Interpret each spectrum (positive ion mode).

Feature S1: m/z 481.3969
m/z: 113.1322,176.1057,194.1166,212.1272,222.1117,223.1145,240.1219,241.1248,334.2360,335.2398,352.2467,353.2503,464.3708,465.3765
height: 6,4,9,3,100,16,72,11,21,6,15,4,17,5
Likely formula C28H49NO4 ([M+NH4]+, ion C28H53N2O4+). Class: Fatty Acyls. Retention time: 13.0 min.
Peak formulas, by exact mass: m/z 113.1322 C8H17+; m/z 194.1166 C11H16NO2+; m/z 222.1117 C12H16NO3+; m/z 240.1219 C12H18NO4+; m/z 352.2467 C20H34NO4+; m/z 464.3708 C28H50NO4+

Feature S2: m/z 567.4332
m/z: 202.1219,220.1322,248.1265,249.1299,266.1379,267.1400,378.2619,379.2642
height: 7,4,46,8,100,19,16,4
Likely formula C32H55NO6 ([M+NH4]+, ion C32H59N2O6+). Retention time: 13.0 min.
Peak formulas, by exact mass: m/z 202.1219 C13H16NO+; m/z 220.1322 C13H18NO2+; m/z 248.1265 C14H18NO3+; m/z 266.1379 C14H20NO4+; m/z 378.2619 C22H36NO4+

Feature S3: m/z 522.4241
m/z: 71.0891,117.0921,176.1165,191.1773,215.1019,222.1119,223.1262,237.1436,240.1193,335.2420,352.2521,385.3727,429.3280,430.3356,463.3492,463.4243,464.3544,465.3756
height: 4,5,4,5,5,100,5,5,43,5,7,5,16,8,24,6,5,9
Best ion formula, uncertain: C30H56N3O4+. Another ion of the same compound would help confirm this. Retention time: 13.0 min.
Peak formulas, by exact mass: m/z 117.0921 C6H13O2+; m/z 176.1165 C10H14N3+; m/z 215.1019 C9H15N2O4+; m/z 222.1119 C12H16NO3+; m/z 430.3356 C27H44NO3+; m/z 463.3492 C27H47N2O4+; m/z 463.4243 C29H55N2O2+

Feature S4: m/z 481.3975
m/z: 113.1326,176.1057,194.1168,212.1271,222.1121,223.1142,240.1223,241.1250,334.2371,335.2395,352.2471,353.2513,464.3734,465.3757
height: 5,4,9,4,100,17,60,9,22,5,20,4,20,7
Likely formula C28H49NO4 ([M+NH4]+, ion C28H53N2O4+). Class: Fatty Acyls. Retention time: 13.0 min.
Peak formulas, by exact mass: m/z 113.1326 C8H17+; m/z 176.1057 C11H14NO+; m/z 194.1168 C11H16NO2+; m/z 222.1121 C12H16NO3+; m/z 240.1223 C12H18NO4+; m/z 352.2471 C20H34NO4+; m/z 464.3734 C28H50NO4+

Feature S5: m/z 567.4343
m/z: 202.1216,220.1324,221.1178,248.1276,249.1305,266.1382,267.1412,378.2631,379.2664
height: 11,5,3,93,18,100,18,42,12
Likely formula C32H55NO6 ([M+NH4]+, ion C32H59N2O6+). Retention time: 13.0 min.
Peak formulas, by exact mass: m/z 202.1216 C13H16NO+; m/z 220.1324 C13H18NO2+; m/z 248.1276 C14H18NO3+; m/z 266.1382 C14H20NO4+; m/z 378.2631 C22H36NO4+

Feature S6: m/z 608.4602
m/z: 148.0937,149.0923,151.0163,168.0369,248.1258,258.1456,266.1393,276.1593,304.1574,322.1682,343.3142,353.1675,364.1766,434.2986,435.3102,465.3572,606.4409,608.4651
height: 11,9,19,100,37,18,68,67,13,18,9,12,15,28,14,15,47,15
Best ion formula, uncertain: C34H62N3O6+. Another ion of the same compound would help confirm this. Retention time: 13.1 min.
Peak formulas, by exact mass: m/z 149.0923 C5H13N2O3+; m/z 266.1393 C14H20NO4+; m/z 276.1593 C16H22NO3+; m/z 343.3142 C23H39N2+; m/z 353.1675 C17H25N2O6+; m/z 434.2986 C24H40N3O4+; m/z 435.3102 C26H43O5+; m/z 465.3572 C28H49O5+; m/z 608.4651 C34H62N3O6+ (precursor)

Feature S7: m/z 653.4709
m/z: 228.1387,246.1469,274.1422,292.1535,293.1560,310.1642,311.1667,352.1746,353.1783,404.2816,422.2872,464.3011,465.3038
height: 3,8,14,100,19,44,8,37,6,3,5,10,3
Likely formula C36H61NO8 ([M+NH4]+, ion C36H65N2O8+). Retention time: 13.1 min.
Peak formulas, by exact mass: m/z 246.1469 C15H20NO2+; m/z 274.1422 C16H20NO3+; m/z 292.1535 C16H22NO4+; m/z 310.1642 C16H24NO5+; m/z 352.1746 C18H26NO6+; m/z 422.2872 C24H40NO5+; m/z 464.3011 C26H42NO6+

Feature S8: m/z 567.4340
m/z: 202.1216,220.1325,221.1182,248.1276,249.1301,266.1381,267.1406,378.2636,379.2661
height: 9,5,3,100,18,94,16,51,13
Likely formula C32H55NO6 ([M+NH4]+, ion C32H59N2O6+). Retention time: 13.1 min.
Peak formulas, by exact mass: m/z 202.1216 C13H16NO+; m/z 220.1325 C13H18NO2+; m/z 248.1276 C14H18NO3+; m/z 266.1381 C14H20NO4+; m/z 378.2636 C22H36NO4+

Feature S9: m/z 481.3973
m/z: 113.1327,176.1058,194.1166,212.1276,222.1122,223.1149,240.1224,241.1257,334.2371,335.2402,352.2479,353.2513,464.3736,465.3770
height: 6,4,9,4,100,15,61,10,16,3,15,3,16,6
Likely formula C28H49NO4 ([M+NH4]+, ion C28H53N2O4+). Class: Fatty Acyls. Retention time: 13.1 min.
Peak formulas, by exact mass: m/z 113.1327 C8H17+; m/z 176.1058 C11H14NO+; m/z 194.1166 C11H16NO2+; m/z 212.1276 C11H18NO3+; m/z 222.1122 C12H16NO3+; m/z 240.1224 C12H18NO4+; m/z 352.2479 C20H34NO4+; m/z 464.3736 C28H50NO4+

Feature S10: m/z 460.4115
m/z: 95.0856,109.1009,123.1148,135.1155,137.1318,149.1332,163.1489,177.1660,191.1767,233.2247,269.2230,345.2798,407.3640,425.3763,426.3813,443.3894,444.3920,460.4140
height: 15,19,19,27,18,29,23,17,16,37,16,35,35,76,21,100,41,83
Likely formula C30H50O2 ([M+NH4]+, ion C30H54NO2+). Retention time: 13.1 min.
Peak formulas, by exact mass: m/z 95.0856 C7H11+; m/z 109.1009 C8H13+; m/z 123.1148 C9H15+; m/z 135.1155 C10H15+; m/z 137.1318 C10H17+; m/z 149.1332 C11H17+; m/z 163.1489 C12H19+; m/z 233.2247 C17H29+; m/z 345.2798 C23H37O2+; m/z 407.3640 C30H47+; m/z 425.3763 C30H49O+; m/z 443.3894 C30H51O2+; m/z 460.4140 C30H54NO2+ (precursor)

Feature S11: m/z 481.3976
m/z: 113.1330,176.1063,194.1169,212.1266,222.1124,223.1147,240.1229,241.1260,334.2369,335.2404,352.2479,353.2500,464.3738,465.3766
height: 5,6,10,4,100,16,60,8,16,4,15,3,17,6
Likely formula C28H49NO4 ([M+NH4]+, ion C28H53N2O4+). Class: Fatty Acyls. Retention time: 13.1 min.
Peak formulas, by exact mass: m/z 113.1330 C8H17+; m/z 176.1063 C11H14NO+; m/z 194.1169 C11H16NO2+; m/z 222.1124 C12H16NO3+; m/z 240.1229 C12H18NO4+; m/z 352.2479 C20H34NO4+; m/z 464.3738 C28H50NO4+

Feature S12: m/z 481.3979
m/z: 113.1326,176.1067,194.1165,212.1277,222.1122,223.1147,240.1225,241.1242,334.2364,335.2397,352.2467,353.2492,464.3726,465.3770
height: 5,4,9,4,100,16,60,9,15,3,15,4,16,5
Likely formula C28H49NO4 ([M+NH4]+, ion C28H53N2O4+). Class: Fatty Acyls. Retention time: 13.1 min.
Peak formulas, by exact mass: m/z 113.1326 C8H17+; m/z 194.1165 C11H16NO2+; m/z 212.1277 C11H18NO3+; m/z 222.1122 C12H16NO3+; m/z 240.1225 C12H18NO4+; m/z 352.2467 C20H34NO4+; m/z 464.3726 C28H50NO4+

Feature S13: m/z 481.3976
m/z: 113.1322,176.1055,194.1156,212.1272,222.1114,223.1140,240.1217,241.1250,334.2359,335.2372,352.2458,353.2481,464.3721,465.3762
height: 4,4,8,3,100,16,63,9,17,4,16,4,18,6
Likely formula C28H49NO4 ([M+NH4]+, ion C28H53N2O4+). Class: Fatty Acyls. Retention time: 13.1 min.
Peak formulas, by exact mass: m/z 113.1322 C8H17+; m/z 194.1156 C11H16NO2+; m/z 222.1114 C12H16NO3+; m/z 240.1217 C12H18NO4+; m/z 352.2458 C20H34NO4+; m/z 464.3721 C28H50NO4+

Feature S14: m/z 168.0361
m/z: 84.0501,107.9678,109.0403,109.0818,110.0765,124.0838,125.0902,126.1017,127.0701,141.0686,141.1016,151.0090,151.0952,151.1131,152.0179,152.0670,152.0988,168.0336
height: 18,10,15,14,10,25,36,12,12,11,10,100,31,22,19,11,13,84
Neutral losses: NH3 to 151.0090. Retention time: 13.1 min.

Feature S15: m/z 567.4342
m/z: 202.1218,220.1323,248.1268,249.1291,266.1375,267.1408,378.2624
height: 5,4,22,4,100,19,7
Likely formula C32H55NO6 ([M+NH4]+, ion C32H59N2O6+). Retention time: 13.1 min.
Peak formulas, by exact mass: m/z 202.1218 C13H16NO+; m/z 220.1323 C13H18NO2+; m/z 248.1268 C14H18NO3+; m/z 266.1375 C14H20NO4+; m/z 378.2624 C22H36NO4+

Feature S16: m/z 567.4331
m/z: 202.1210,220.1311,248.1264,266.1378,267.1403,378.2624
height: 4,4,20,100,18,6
Likely formula C32H55NO6 ([M+NH4]+, ion C32H59N2O6+). Retention time: 13.2 min.
Peak formulas, by exact mass: m/z 202.1210 C13H16NO+; m/z 248.1264 C14H18NO3+; m/z 266.1378 C14H20NO4+; m/z 378.2624 C22H36NO4+

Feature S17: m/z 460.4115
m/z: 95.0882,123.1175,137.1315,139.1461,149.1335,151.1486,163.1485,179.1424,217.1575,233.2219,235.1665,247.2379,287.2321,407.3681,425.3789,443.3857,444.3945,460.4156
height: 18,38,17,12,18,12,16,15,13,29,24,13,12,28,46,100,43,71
Likely formula C30H50O2 ([M+NH4]+, ion C30H54NO2+). Retention time: 13.2 min.
Peak formulas, by exact mass: m/z 123.1175 C9H15+; m/z 137.1315 C10H17+; m/z 139.1461 C10H19+; m/z 149.1335 C11H17+; m/z 151.1486 C11H19+; m/z 163.1485 C12H19+; m/z 179.1424 C12H19O+; m/z 217.1575 C15H21O+; m/z 235.1665 C15H23O2+; m/z 407.3681 C30H47+; m/z 425.3789 C30H49O+; m/z 443.3857 C30H51O2+; m/z 460.4156 C30H54NO2+ (precursor)

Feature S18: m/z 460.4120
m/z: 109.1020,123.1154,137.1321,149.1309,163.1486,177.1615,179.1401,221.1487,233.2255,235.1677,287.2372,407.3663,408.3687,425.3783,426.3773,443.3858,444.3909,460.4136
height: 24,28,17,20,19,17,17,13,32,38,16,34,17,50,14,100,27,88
Likely formula C30H50O2 ([M+NH4]+, ion C30H54NO2+). Retention time: 13.2 min.
Peak formulas, by exact mass: m/z 109.1020 C8H13+; m/z 123.1154 C9H15+; m/z 137.1321 C10H17+; m/z 149.1309 C11H17+; m/z 163.1486 C12H19+; m/z 177.1615 C13H21+; m/z 233.2255 C17H29+; m/z 235.1677 C15H23O2+; m/z 287.2372 C20H31O+; m/z 407.3663 C30H47+; m/z 425.3783 C30H49O+; m/z 443.3858 C30H51O2+; m/z 460.4136 C30H54NO2+ (precursor)

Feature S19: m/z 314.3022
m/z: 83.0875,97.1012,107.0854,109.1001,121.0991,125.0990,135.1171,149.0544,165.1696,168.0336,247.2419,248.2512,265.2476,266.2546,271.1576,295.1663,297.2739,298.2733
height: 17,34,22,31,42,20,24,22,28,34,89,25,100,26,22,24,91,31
Best ion formula, uncertain: C19H40NO2+. A better scan would help confirm this. Retention time: 13.2 min.

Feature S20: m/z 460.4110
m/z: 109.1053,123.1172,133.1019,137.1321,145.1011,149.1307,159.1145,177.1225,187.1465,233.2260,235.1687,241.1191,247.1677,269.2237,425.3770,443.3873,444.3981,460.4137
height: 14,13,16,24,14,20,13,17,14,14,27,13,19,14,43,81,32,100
Likely formula C30H50O2 ([M+NH4]+, ion C30H54NO2+). Retention time: 13.2 min.
Peak formulas, by exact mass: m/z 123.1172 C9H15+; m/z 133.1019 C10H13+; m/z 137.1321 C10H17+; m/z 145.1011 C11H13+; m/z 149.1307 C11H17+; m/z 187.1465 C14H19+; m/z 233.2260 C17H29+; m/z 235.1687 C15H23O2+; m/z 247.1677 C16H23O2+; m/z 425.3770 C30H49O+; m/z 443.3873 C30H51O2+; m/z 460.4137 C30H54NO2+ (precursor)

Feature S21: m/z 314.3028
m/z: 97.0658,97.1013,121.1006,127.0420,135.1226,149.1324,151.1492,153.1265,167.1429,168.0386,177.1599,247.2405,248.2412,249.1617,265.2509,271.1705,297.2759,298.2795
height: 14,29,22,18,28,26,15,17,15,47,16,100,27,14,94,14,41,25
Tentatively the lipid FA 18:1 methyl ester (C19H36O2, [M+NH4]+). Retention time: 13.2 min.
Peak formulas, by exact mass: m/z 97.0658 C6H9O+; m/z 97.1013 C7H13+; m/z 121.1006 C9H13+; m/z 149.1324 C11H17+; m/z 151.1492 C11H19+; m/z 153.1265 C10H17O+; m/z 167.1429 C11H19O+; m/z 247.2405 C18H31+; m/z 265.2509 C18H33O+; m/z 297.2759 C19H37O2+

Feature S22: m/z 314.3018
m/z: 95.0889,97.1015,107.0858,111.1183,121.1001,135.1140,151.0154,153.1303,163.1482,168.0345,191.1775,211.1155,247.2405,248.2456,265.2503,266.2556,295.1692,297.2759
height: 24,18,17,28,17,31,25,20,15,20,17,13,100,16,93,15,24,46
Best ion formula, uncertain: C19H40NO2+. A better scan would help confirm this. Retention time: 13.2 min.

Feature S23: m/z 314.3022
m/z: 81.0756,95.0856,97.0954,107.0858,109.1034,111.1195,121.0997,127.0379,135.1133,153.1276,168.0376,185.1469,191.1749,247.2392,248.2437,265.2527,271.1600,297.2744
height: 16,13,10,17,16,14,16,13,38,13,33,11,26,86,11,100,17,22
Tentatively the lipid FA 18:1 methyl ester (C19H36O2, [M+NH4]+). Retention time: 13.2 min.

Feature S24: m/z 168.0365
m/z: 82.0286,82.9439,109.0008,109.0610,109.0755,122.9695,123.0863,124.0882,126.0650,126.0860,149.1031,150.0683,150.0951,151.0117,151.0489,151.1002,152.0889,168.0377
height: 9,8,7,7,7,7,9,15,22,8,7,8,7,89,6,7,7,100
Formula candidates: C4H7N3NaO3+ (26% of fragment height). Retention time: 13.2 min.

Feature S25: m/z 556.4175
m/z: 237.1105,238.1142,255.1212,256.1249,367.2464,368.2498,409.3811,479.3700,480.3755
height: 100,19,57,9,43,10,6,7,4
Likely formula C31H54O7 ([M+NH4]+, ion C31H58NO7+). Retention time: 13.3 min.
Peak formulas, by exact mass: m/z 237.1105 C13H17O4+; m/z 255.1212 C13H19O5+; m/z 367.2464 C21H35O5+; m/z 409.3811 C30H49+; m/z 479.3700 C29H51O5+

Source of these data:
Source given for the study: eudicotyledons
Acquired on: Maxis II q-TOF
Preparation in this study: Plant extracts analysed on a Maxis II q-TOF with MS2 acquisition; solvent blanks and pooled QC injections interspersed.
Sample metadata: material: main branch
Dataset: Various plant parts
